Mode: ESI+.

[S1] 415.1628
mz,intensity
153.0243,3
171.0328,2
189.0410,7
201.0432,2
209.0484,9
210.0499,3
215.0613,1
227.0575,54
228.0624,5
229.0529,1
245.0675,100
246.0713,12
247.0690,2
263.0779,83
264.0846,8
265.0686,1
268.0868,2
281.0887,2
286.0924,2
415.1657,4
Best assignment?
Ion formula probably C19H27O10+. A better scan would help confirm this. Observed at 3.5 min.

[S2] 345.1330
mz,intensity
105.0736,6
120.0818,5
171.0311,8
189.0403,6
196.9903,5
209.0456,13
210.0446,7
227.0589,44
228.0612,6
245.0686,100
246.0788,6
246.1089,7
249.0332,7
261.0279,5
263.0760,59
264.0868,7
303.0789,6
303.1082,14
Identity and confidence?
Ion formula probably C17H22NaO6+. This ion alone may not settle the call. Much of the strong signal is not assigned to this ion. Observed at 4.0 min.

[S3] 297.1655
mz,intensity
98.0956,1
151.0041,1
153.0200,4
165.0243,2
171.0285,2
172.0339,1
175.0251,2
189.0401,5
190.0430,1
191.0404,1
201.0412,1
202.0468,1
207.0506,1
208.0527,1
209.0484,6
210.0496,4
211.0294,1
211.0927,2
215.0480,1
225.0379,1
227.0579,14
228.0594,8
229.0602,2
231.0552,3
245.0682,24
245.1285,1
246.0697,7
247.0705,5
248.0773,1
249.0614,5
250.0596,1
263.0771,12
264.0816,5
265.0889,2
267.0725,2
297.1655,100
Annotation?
Composition C14H26NaO5+; not identified further. This ion alone may not settle the call. Observed at 4.6 min.

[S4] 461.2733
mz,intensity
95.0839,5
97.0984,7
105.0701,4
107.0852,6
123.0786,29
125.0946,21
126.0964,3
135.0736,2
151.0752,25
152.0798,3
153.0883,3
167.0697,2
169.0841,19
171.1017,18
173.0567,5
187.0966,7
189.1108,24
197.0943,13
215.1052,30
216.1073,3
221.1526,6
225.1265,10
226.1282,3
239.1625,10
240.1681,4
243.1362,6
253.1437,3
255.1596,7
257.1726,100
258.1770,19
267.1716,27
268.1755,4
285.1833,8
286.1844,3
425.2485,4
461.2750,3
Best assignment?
C23H41O9+; most likely C23H40O9 as [M+H]+. No structure assigned. A better scan would help confirm this. Confidence 0.86. Observed at 5.1 min.

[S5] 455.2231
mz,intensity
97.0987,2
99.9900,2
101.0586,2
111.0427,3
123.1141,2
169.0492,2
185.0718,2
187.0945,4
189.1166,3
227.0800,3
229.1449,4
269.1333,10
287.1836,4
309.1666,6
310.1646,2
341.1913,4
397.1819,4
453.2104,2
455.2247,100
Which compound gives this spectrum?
Precursor loses C6H10O4 to 309.1666. Fragments with one fitting formula: 97.0987 C7H13+. Formula: undetermined. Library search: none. Observed at 5.1 min.

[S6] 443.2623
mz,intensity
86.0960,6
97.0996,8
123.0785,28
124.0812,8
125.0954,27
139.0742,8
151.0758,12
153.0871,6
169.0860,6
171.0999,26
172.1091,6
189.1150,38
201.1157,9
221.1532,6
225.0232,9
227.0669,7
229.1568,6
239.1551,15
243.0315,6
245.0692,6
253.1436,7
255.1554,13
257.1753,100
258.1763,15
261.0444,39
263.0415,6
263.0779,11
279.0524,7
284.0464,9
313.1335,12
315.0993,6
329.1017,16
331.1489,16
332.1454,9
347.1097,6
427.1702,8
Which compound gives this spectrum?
Ion formula probably C23H39O8+. A better scan would help confirm this. Confidence 0.89. Observed at 5.1 min.

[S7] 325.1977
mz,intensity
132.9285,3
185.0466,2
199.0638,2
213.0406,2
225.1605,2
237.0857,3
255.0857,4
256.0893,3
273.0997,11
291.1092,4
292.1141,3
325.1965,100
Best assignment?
Composition C16H30NaO5+; not identified further. This ion alone may not settle the call. Observed at 5.3 min.

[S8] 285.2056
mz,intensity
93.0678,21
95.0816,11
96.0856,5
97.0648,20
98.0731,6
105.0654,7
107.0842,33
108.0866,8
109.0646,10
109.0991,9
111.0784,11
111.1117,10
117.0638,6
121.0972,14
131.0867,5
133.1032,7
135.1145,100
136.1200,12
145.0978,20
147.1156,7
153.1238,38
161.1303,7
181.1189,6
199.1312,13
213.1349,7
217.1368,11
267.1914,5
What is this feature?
C16H29O4+; most likely C16H28O4 as [M+H]+. No structure assigned. Confidence 0.79. Observed at 5.3 min.

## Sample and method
Sample origin: Homo sapiens
Acquired on: maXis
Sample metadata: material: plasma
Data set: S aureus infection biomarkers
